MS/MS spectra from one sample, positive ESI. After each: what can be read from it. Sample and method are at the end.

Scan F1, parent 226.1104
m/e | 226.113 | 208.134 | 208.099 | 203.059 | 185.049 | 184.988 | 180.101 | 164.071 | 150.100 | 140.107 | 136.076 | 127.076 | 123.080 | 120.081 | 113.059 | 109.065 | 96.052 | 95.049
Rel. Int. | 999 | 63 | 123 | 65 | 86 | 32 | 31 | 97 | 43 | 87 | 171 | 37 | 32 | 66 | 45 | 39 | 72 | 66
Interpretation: Losses from the precursor: H2O to 208.099. By mass alone: 120.081 C8H10N+. Commonly read as 120.081 (phenylalanine immonium), though other structures fit. Formula: undetermined. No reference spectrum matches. Retention time: 82 s.

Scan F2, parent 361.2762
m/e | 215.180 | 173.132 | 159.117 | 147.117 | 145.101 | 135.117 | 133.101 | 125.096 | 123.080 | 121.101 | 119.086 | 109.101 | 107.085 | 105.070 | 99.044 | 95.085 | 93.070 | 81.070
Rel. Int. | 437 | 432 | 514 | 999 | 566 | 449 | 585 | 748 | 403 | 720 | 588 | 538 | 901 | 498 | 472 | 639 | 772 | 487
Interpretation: Ion formula probably C23H37O3+. Retention time: 278 s.

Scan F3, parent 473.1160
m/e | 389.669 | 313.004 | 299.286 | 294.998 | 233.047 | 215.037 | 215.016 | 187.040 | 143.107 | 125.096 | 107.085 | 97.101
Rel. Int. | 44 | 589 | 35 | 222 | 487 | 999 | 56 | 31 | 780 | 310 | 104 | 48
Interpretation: By mass alone: 143.107 C8H15O2+, 125.096 C8H13O+, 107.085 C8H11+. Formula: undetermined. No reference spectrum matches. Retention time: 52 s.

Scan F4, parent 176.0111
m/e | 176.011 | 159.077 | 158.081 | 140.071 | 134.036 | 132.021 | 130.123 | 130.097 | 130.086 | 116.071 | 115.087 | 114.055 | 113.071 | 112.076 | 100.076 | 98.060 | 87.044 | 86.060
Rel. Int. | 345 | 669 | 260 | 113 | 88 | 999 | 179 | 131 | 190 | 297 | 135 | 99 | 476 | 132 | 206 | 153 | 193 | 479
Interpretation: Losses from the precursor: CO2 to 132.021. By mass alone: 87.044 C4H7O2+. Formula: undetermined. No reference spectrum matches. Retention time: 19 s.

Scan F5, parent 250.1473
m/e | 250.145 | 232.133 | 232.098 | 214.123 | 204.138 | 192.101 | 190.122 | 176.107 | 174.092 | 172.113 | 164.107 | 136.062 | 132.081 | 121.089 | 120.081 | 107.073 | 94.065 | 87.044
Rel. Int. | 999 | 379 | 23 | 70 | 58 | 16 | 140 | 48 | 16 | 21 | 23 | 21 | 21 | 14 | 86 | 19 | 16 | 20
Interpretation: By mass alone: 87.044 C4H7O2+. Formula: undetermined. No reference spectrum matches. Retention time: 37 s.

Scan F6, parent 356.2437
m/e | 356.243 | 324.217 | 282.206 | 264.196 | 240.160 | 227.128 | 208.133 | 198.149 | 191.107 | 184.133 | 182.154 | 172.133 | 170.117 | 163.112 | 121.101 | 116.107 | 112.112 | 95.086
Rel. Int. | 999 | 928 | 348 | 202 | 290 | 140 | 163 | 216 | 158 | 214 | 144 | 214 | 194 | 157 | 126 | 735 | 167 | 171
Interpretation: Losses from the precursor: CH4O to 324.217. Ion C19H34NO5+, likely [M+H]+ of C19H33NO5; structure open. Retention time: 303 s.

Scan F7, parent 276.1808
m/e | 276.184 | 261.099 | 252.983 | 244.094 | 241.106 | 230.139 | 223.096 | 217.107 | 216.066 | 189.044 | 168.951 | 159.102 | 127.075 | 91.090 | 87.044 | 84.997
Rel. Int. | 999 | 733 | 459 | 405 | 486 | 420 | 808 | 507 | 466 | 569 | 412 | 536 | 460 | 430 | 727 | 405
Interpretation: Losses from the precursor: C2H6O to 230.139, C3H9N to 217.107. The ion is C13H26NO5+. This scan alone may not settle the call. Retention time: 45 s.

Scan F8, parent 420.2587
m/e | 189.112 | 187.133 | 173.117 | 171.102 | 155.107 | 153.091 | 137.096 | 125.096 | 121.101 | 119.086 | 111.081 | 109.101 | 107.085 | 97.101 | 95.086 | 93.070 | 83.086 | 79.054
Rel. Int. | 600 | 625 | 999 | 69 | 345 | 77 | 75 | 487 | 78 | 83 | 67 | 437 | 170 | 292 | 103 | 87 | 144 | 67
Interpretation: Ion C20H38NO8+, likely [M+NH4]+ of C20H34O8; structure open. Retention time: 300 s.

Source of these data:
Source given for the study: Homo sapiens
Instrument: Q Exactive
Setting: house
Extract: ethanol
Material: surface swab
Title: Homechem LCMS data
Keywords: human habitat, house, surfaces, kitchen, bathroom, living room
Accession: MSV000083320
